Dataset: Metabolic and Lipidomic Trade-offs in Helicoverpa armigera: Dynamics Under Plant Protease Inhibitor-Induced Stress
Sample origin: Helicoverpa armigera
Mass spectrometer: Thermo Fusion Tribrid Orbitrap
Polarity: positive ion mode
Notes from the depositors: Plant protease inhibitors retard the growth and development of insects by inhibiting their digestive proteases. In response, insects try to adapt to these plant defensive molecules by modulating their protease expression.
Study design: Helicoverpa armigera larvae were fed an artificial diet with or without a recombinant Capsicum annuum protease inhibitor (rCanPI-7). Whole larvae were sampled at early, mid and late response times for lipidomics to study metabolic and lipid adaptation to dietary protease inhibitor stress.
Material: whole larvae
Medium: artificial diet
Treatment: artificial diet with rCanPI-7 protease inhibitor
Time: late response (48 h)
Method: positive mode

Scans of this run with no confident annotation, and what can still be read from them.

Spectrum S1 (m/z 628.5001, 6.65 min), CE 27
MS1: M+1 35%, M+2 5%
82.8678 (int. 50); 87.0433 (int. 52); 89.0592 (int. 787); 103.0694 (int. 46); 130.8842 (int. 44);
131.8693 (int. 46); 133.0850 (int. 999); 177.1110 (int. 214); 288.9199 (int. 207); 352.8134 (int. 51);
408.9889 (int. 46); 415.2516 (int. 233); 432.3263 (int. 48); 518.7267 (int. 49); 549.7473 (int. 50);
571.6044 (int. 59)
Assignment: [M+NH4]+ of C32H66O10; a weak lead is CCCCCCCCCCCCCCOCCOCCOCCOCCOCCOCCOCCOCCOCCO or something close to it. Confidence 0.64.
Candidates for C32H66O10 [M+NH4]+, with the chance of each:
CCCCCCCCCCCCCCOCCOCCOCCOCCOCCOCCOCCOCCOCCO (64%)
other (36%)
Peak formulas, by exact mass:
415.2516 C18H39O10+
177.1110 C8H17O4+
133.0850 C6H13O3+
89.0592 C4H9O2+
87.0433 C4H7O2+

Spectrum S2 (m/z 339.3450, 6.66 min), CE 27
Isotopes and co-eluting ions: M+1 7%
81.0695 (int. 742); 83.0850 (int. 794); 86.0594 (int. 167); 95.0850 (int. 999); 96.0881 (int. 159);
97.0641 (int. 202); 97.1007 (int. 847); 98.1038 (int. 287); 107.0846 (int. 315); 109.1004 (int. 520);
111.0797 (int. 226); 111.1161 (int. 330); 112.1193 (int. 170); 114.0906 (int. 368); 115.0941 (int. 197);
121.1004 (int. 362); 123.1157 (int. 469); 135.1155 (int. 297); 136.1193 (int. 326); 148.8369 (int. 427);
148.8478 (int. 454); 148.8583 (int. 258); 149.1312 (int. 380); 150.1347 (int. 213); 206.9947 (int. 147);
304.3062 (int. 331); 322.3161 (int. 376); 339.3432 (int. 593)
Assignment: Tentatively the lipid FA 22:1 amide (C22H43NO, [M+H]+). The selected precursor is its M+1 isotope peak. Confidence 0.91.

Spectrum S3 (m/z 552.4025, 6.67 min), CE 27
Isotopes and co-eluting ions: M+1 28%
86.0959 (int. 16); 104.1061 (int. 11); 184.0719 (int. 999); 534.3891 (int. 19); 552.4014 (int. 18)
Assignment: Likely the lipid LPC 20:0 or its isomer PC O-20:0 (C28H58NO7P, [M+H]+). Confidence 0.83.
Peak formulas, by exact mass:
552.4014 C28H59NO7P+ precursor
184.0719 C5H15NO4P+

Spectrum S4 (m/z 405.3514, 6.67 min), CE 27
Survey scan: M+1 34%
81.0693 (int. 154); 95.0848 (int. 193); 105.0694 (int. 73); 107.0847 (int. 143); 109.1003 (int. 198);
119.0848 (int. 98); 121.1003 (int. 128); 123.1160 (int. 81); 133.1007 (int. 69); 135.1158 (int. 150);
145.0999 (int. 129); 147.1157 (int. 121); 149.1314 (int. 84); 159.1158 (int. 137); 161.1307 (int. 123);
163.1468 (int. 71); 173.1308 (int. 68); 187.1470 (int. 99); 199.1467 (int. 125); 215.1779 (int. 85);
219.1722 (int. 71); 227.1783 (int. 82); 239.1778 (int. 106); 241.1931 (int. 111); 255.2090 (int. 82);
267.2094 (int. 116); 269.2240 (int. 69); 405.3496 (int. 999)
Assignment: Best ion formula, uncertain: C30H45+. Confidence 0.52.
Peak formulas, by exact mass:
405.3496 C30H45+ precursor
269.2240 C20H29+ (C10H16 lost)
267.2094 C20H27+ (C10H18 lost)
255.2090 C19H27+ (C11H18 lost)
241.1931 C18H25+ (C12H20 lost)
239.1778 C18H23+ (C12H22 lost)
227.1783 C17H23+ (C13H22 lost)
215.1779 C16H23+ (C14H22 lost)
199.1467 C15H19+
187.1470 C14H19+
173.1308 C13H17+
163.1468 C12H19+
161.1307 C12H17+
159.1158 C12H15+
149.1314 C11H17+
147.1157 C11H15+
145.0999 C11H13+
135.1158 C10H15+
133.1007 C10H13+
123.1160 C9H15+
121.1003 C9H13+
119.0848 C9H11+
109.1003 C8H13+
107.0847 C8H11+
105.0694 C8H9+
95.0848 C7H11+
81.0693 C6H9+

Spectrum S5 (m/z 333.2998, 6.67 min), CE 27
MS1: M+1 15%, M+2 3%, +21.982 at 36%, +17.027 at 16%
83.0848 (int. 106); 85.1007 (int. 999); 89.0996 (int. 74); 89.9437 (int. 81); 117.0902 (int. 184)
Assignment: Best ion formula, uncertain: C19H41O4+. Confidence 0.75.
Peak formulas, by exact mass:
117.0902 C6H13O2+
85.1007 C6H13+
83.0848 C6H11+

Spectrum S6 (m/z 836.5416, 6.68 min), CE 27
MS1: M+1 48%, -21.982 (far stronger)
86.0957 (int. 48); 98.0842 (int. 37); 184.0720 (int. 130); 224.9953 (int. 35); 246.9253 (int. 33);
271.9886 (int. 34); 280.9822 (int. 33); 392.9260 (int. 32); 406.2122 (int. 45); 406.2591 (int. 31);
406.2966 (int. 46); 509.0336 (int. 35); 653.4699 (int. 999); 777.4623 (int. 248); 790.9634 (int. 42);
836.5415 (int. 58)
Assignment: Best ion formula, uncertain: C44H80NNaO10P+. This ion alone may not settle the call. Confidence 0.88.
Peak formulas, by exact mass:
836.5415 C44H80NNaO10P+ precursor
777.4623 C41H71NaO10P+ (C3H9N lost)
86.0957 C5H12N+

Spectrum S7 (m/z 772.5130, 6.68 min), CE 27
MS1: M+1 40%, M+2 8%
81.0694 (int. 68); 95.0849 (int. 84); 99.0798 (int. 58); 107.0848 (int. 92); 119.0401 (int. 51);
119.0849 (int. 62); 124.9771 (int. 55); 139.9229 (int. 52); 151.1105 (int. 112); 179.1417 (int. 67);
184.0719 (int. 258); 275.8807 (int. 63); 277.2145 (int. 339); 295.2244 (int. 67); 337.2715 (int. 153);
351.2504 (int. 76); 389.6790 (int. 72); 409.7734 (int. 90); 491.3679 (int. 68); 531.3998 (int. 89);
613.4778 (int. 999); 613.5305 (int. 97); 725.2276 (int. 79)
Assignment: Likely the lipid PE 36:4;O2 (C41H74NO10P, [M+H]+). A better scan would help confirm this. Confidence 0.70.
Peak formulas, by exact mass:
531.3998 C33H55O5+
351.2504 C21H35O4+
337.2715 C21H37O3+
295.2244 C18H31O3+
277.2145 C18H29O2+
184.0719 C5H15NO4P+
179.1417 C12H19O+
151.1105 C10H15O+
119.0849 C9H11+
107.0848 C8H11+
99.0798 C6H11O+
95.0849 C7H11+
81.0694 C6H9+

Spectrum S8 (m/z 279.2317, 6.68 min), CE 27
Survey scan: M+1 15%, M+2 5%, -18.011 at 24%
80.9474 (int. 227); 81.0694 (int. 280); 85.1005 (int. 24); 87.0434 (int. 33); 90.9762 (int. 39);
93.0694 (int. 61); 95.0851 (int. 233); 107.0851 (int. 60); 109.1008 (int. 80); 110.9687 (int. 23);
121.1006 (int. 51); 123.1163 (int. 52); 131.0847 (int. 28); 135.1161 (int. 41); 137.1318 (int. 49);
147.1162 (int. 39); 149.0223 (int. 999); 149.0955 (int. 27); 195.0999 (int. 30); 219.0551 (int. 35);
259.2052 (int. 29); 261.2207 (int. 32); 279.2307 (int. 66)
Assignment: Ion formula C18H31O2+; adduct and structure open. Much of the strong signal is not assigned to this ion.
